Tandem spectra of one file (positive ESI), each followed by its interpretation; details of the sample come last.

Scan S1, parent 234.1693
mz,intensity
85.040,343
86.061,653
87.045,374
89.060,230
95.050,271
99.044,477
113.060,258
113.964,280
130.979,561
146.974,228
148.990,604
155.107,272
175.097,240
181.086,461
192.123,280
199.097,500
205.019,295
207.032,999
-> Ion formula probably C11H24NO4+. Much of the strong signal is not assigned to this ion. Observed at 39 s.

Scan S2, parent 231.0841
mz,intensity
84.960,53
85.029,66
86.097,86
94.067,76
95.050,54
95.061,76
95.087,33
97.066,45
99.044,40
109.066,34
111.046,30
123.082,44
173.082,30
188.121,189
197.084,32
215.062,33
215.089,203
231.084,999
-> Small ions: 95.061 C5H7N2+, 95.050 C6H7O+. No formula scored well. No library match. Observed at 39 s.

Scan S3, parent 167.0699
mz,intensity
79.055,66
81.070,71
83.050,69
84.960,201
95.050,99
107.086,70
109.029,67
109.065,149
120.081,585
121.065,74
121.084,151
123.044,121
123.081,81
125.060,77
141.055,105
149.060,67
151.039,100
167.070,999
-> Losses from the precursor: C2H2O to 125.060, CO2 to 123.081, CH2O2 to 121.065, C3H2O3 to 81.070. Small ions: 141.055 C7H9O3+, 125.060 C7H9O2+, 123.081 C8H11O+, 123.044 C7H7O2+, 121.065 C8H9O+, 109.065 C7H9O+, 109.029 C6H5O2+, 107.086 C8H11+, 95.050 C6H7O+, 83.050 C5H7O+, 81.070 C6H9+, 79.055 C6H7+. No formula scored well. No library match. Observed at 40 s.

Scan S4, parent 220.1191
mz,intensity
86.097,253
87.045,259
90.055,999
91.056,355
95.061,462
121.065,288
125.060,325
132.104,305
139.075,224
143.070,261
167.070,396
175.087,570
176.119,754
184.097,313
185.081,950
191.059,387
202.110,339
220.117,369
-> The ion is C10H14N5O+. This scan alone may not settle the call. Observed at 40 s.

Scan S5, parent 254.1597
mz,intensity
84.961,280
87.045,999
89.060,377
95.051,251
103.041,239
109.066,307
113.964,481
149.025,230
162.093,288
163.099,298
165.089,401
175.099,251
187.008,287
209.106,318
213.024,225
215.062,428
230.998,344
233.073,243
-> The ion is C10H24NO6+. This scan alone may not settle the call. Much of the strong signal is not assigned to this ion. Observed at 41 s.

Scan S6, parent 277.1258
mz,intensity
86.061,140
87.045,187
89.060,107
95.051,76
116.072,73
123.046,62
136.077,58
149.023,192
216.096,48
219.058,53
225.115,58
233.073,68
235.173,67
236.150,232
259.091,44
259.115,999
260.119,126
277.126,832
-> Losses from the precursor: H2O to 259.115. Small ions: 89.060 C4H9O2+, 87.045 C4H7O2+, 86.061 C4H8NO+. No formula scored well. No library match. Observed at 41 s.

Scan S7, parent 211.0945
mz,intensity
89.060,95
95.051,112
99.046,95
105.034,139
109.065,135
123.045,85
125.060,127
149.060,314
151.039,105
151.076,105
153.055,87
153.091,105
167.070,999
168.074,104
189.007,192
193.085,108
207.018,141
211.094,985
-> Ion formula probably C9H16NaO4+. This scan alone may not settle the call. Observed at 42 s.

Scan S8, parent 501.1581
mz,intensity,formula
137.060,86,C8H9O2+
146.928,8,
206.058,31,C11H10O4+•
207.066,8,C11H11O4+
273.115,8,
317.049,16,C10H14NaO10+
317.084,174,C11H18NaO9+
318.090,22,
340.008,7,
341.089,9,
369.118,12,C17H21O9+
479.043,7,
480.225,7,
501.158,999,C20H30NaO13+ precursor
-> Tentatively COc1cc(OC)c(OC2OC(COC3OCC(O)(CO)C3O)C(O)C(O)C2O)c(OC)c1 or a related isomer (C20H30O13, [M+Na]+). Likely class: Organooxygen compounds. Observed at 42 s.

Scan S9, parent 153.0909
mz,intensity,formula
79.055,108,C6H7+ (loss of C3H6O2)
81.070,175,C6H9+ (loss of C3H4O2)
93.070,139,C7H9+ (loss of C2H4O2)
95.050,999,C6H7O+ (loss of C3H6O)
97.065,190,C6H9O+ (loss of C3H4O)
99.044,139,C5H7O2+ (loss of C4H6)
105.039,111,
107.050,102,C7H7O+ (loss of C2H6O)
107.086,95,C8H11+ (loss of CH2O2)
109.065,272,C7H9O+ (loss of C2H4O)
111.044,295,C6H7O2+ (loss of C3H6)
111.081,322,C7H11O+ (loss of C2H2O)
113.964,405,
125.060,166,C7H9O2+ (loss of C2H4)
130.982,191,
131.974,180,
137.023,263,
153.091,183,C9H13O2+ precursor
-> C9H13O2+; most likely C9H12O2 as [M+H]+. No structure assigned. Observed at 42 s.

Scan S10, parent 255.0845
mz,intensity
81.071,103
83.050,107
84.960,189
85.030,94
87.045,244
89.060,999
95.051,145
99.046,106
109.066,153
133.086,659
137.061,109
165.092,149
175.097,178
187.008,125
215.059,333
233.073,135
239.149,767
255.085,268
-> Ion formula probably C10H16NaO6+. This ion alone may not settle the call. Observed at 43 s.

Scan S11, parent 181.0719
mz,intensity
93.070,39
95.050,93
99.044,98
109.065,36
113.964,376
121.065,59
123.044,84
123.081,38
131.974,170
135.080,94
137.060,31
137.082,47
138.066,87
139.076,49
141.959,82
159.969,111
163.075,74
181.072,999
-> Ion formula probably C7H9N4O2+. Observed at 44 s.

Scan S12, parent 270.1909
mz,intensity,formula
87.045,683,C4H7O2+
89.060,95,C4H9O2+
99.046,49,
103.040,100,
109.067,51,
131.072,56,
133.088,58,
167.072,49,
175.096,999,C8H15O4+ (loss of C3H13NO2)
176.103,105,
193.107,107,C8H17O5+ (loss of C3H11NO)
200.016,46,
229.016,84,
231.031,129,
235.121,61,
239.092,90,
247.026,121,
254.143,53,
-> C11H28NO6+; most likely C11H24O6 as [M+NH4]+. No structure assigned. This scan alone may not settle the call. Observed at 44 s.

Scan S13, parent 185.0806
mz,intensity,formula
81.070,627,C6H9+
85.029,312,C4H5O2+
85.065,330,C5H9O+
95.086,343,C7H11+ (loss of C2H2O4)
97.065,471,C6H9O+ (loss of C3H4O3)
98.061,486,
99.081,344,C6H11O+ (loss of C3H2O3)
102.092,587,
109.065,723,C7H9O+ (loss of C2H4O3)
121.065,542,C8H9O+ (loss of CH2O2 + H2O)
123.081,372,C8H11O+ (loss of CH2O3)
125.060,896,C7H9O2+ (loss of C2H4O2)
126.091,999,
127.075,367,C7H11O2+ (loss of C2H2O2)
139.075,470,C8H11O2+ (loss of CH2O2)
141.091,757,C8H13O2+ (loss of CO2)
149.060,304,C9H9O2+ (loss of 2 H2O)
166.089,300,
-> C9H13O4+; most likely C9H12O4 as [M+H]+. No structure assigned. Observed at 45 s.
Candidates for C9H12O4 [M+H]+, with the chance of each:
0.16 Vanylglycol, COc1cc(C(O)CO)ccc1O
0.84 not listed

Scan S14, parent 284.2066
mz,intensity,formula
87.045,10,
89.060,557,C4H9O2+
90.064,38,
107.071,15,
133.086,495,
134.089,41,
151.096,47,C6H15O4+
152.057,11,
177.112,93,
178.116,10,
183.113,14,
187.028,10,
195.123,37,
239.149,999,C10H23O6+ (loss of C2H7N)
240.152,141,
241.153,13,
284.207,22,C12H30NO6+ precursor
-> Tentatively 3,6,9,12,15-Pentaoxaheptadecan-1-ol, CCOCCOCCOCCOCCOCCO (C12H26O6, [M+NH4]+). Likely class: Organooxygen compounds. Observed at 46 s.
Candidates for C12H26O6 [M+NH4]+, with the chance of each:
0.55 3,6,9,12,15-Pentaoxaheptadecan-1-ol, CCOCCOCCOCCOCCOCCO
0.45 not listed

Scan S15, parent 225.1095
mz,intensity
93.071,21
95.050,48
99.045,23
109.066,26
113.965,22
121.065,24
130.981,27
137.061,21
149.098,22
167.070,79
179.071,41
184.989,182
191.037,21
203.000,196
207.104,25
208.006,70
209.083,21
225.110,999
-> Ion formula probably C10H18NaO4+. This scan alone may not settle the call. Observed at 46 s.

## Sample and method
Listed for the study as a whole: Homo sapiens, environmental samples
Mass spectrometer: Orbitrap (Q-Exactive)
Study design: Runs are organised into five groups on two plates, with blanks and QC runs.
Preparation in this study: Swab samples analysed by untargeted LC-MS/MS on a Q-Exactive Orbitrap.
Material: swab
MassIVE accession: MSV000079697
